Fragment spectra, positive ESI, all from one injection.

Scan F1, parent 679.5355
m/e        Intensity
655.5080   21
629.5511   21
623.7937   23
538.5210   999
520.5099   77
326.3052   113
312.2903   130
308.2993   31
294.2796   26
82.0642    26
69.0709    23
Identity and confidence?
Tentatively the lipid PE-Cer 34:0;O3 (C36H75N2O7P, [M+H]+). This scan alone may not settle the call. (p = 0.66). Observed at 12.0 min.

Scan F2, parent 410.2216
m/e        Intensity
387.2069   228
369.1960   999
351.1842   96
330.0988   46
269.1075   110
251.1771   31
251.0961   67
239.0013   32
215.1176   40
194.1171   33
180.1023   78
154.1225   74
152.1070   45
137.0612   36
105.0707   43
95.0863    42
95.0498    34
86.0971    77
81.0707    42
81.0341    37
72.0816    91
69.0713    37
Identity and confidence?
Small ions: 86.0971 C5H12N+, 72.0816 C4H10N+. Observed at 12.0 min.

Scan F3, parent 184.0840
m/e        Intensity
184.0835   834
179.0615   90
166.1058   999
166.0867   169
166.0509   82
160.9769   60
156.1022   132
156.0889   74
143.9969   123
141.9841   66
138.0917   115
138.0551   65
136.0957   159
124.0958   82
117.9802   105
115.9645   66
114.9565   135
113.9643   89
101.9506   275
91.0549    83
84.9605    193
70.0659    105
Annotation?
Small ions: 138.0917 C8H12NO+, 91.0549 C7H7+. Observed at 12.0 min.

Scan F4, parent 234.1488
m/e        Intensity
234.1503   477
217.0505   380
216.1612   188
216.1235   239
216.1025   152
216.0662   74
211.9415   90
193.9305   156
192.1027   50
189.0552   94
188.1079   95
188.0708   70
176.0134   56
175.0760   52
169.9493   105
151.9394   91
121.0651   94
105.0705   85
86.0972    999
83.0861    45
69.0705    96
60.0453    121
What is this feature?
Assigned ions: 86.0972 C5H12N+, 69.0705 C5H9+, 60.0453 C2H6NO+. Composition C14H20NO2+; not identified further. Observed at 12.0 min.

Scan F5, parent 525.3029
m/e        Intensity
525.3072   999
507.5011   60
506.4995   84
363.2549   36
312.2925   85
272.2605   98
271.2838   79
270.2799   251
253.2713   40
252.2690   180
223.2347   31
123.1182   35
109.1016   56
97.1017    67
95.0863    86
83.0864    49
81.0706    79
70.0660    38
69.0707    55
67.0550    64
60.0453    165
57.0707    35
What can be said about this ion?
Small ions: 97.1017 C7H13+, 95.0863 C7H11+, 81.0706 C6H9+. Observed at 12.0 min.

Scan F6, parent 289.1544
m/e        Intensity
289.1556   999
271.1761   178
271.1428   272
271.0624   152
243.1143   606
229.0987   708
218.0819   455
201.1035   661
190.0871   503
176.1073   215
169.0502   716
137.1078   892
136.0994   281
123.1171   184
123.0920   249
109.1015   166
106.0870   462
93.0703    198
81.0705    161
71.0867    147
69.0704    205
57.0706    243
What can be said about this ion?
Precursor loses C2H6O to 243.1143. Assigned ions: 243.1143 C14H15N2O2+, 229.0987 C13H13N2O2+, 201.1035 C12H13N2O+, 190.0871 C11H12NO2+, 137.1078 C8H13N2+, 106.0870 C4H12NO2+. Ion formula probably C16H21N2O3+. (p = 0.56). Observed at 12.0 min.

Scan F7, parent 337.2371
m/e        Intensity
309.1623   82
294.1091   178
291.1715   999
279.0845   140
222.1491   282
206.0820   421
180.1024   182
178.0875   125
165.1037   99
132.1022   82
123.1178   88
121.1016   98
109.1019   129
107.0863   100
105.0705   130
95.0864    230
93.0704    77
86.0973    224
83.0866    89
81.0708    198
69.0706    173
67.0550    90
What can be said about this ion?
Small ions: 95.0864 C7H11+, 86.0973 C5H12N+, 69.0706 C5H9+. Often a marker: 86.0973 (leucine or isoleucine immonium); isomers are possible. Observed at 12.1 min.

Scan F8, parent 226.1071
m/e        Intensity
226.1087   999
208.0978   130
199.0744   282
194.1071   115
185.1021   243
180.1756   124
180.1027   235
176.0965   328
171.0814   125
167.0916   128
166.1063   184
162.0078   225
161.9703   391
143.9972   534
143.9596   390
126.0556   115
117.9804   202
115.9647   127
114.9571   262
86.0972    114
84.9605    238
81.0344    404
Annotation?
Precursor loses H2O to 208.0978, CH2O2 to 180.1027. Ion formula probably C11H16NO4+. The call may need more than this one scan. Some main peaks are unassigned, so the spectrum may be mixed. Observed at 12.1 min.

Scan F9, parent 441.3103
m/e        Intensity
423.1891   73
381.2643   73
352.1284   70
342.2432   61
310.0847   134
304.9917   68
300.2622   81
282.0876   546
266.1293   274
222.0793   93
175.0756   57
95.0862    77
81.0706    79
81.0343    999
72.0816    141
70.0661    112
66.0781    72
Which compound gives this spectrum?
Small ions: 81.0706 C6H9+, 81.0343 C5H5O+, 72.0816 C4H10N+. Observed at 12.1 min.

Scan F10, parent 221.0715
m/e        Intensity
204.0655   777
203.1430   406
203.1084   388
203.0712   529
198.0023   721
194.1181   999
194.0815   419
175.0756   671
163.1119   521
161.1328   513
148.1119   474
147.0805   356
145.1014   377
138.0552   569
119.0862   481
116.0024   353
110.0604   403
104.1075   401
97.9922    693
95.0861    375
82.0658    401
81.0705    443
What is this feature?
Small ions: 119.0862 C9H11+, 82.0658 C5H8N+, 81.0705 C6H9+. Observed at 12.1 min.

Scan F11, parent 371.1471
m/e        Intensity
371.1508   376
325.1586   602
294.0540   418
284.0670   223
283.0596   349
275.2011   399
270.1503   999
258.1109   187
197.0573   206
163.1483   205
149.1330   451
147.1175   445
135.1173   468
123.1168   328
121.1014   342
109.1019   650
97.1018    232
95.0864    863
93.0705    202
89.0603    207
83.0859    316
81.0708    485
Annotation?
Small ions: 109.1019 C8H13+, 95.0864 C7H11+, 81.0708 C6H9+. Observed at 12.1 min.

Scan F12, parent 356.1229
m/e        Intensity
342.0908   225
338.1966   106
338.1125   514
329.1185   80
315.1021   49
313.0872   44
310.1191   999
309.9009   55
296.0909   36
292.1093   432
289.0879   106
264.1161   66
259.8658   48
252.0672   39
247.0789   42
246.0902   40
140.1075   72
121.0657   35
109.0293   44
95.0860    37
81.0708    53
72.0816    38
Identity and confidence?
Precursor loses CH2O2 to 310.1191, CH2O2 + H2O to 292.1093. Small ions: 140.1075 C8H14NO+, 81.0708 C6H9+. Observed at 12.1 min.

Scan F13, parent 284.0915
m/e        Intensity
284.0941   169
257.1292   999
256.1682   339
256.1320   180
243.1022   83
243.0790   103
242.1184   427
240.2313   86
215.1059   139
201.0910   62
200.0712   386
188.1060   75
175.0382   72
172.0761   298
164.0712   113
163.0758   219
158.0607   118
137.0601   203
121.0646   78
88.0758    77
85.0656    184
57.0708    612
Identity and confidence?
Small ions: 172.0761 C11H10NO+, 88.0758 C4H10NO+, 85.0656 C5H9O+. Observed at 12.1 min.

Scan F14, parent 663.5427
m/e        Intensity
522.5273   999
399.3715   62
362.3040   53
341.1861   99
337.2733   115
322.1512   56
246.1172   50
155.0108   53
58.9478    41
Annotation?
Precursor loses C2H8NO4P to 522.5273. Fragments: 522.5273 C34H68NO2+, 341.1861 C13H30N2O6P+, 155.0108 C3H8O5P+. Tentatively the lipid PE-Cer 34:0;O2 (C36H75N2O6P, [M+H]+). (p = 0.63). Observed at 12.1 min.

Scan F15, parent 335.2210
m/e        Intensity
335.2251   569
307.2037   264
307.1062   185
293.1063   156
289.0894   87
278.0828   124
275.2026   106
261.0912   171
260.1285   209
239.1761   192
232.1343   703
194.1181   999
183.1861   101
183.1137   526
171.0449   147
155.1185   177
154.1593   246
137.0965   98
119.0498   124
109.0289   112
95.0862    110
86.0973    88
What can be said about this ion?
Small ions: 155.1185 C8H15N2O+, 154.1593 C10H20N+, 109.0289 C6H5O2+. Observed at 12.1 min.

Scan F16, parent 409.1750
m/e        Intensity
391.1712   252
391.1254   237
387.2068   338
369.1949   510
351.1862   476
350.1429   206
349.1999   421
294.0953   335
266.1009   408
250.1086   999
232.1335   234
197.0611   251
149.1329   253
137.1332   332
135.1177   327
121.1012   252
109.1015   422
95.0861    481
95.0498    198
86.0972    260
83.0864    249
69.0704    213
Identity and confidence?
Small ions: 137.1332 C10H17+, 109.1015 C8H13+, 95.0861 C7H11+. Observed at 12.1 min.

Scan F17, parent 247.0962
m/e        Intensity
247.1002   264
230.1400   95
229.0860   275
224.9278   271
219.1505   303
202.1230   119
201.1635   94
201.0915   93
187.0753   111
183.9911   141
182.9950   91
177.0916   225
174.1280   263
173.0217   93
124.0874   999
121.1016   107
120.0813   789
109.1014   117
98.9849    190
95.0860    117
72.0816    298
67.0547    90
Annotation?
Precursor loses H2O to 229.0860, C2H4O2 to 187.0753. Small ions: 124.0874 C6H10N3+, 95.0860 C7H11+, 72.0816 C4H10N+. Observed at 12.1 min.

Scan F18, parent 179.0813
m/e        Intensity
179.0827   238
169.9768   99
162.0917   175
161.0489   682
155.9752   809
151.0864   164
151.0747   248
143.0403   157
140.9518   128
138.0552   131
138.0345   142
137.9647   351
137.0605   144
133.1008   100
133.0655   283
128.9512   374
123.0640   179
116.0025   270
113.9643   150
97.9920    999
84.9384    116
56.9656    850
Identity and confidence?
Precursor loses CO to 151.0864. Small ions: 138.0552 C7H8NO2+, 137.0605 C8H9O2+. Observed at 12.1 min.

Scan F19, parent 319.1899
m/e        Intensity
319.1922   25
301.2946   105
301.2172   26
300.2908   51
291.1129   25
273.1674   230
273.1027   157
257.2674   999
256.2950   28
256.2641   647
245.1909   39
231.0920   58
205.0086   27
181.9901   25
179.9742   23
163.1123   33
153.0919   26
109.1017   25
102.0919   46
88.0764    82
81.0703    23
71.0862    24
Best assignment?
Ion formula probably C19H27O4+. The call may need more than this one scan. Observed at 12.1 min.

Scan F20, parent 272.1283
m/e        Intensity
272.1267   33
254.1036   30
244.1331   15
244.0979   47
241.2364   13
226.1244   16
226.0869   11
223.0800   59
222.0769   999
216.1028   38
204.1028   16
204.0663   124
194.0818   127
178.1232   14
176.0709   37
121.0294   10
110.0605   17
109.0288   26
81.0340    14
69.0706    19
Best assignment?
Precursor loses C5H8 to 204.0663, C6H6 to 194.0818. Composition C16H18NO3+; not identified further. This scan alone may not settle the call. Some main peaks are unassigned, so the spectrum may be mixed. Observed at 12.1 min.

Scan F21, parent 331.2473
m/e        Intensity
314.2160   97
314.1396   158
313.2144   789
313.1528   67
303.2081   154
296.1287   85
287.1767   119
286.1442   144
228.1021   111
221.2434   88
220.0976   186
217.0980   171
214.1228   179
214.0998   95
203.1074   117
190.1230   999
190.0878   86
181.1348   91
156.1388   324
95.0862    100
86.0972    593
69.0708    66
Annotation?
Small ions: 156.1388 C9H18NO+, 95.0862 C7H11+, 86.0972 C5H12N+. Often a marker: 86.0972 (leucine or isoleucine immonium); isomers are possible. Observed at 12.1 min.

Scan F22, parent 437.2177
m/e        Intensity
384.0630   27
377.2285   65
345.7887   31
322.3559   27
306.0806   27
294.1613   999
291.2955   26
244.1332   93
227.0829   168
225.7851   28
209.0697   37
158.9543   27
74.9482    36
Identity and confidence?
Formula candidates: C24H29N4O4+ (54% of fragment height). Observed at 12.1 min.

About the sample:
Source given for the study: cereal vinegar sediment (food)
Instrument: Q Exactive HF-X
Method: positive mode, HSS T3, Q Exactive HF-X
Material: cereal vinegar sediment
Extract: 80% methanol
Title: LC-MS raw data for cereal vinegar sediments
Keywords: cereal vinegar sediment, LC-MS
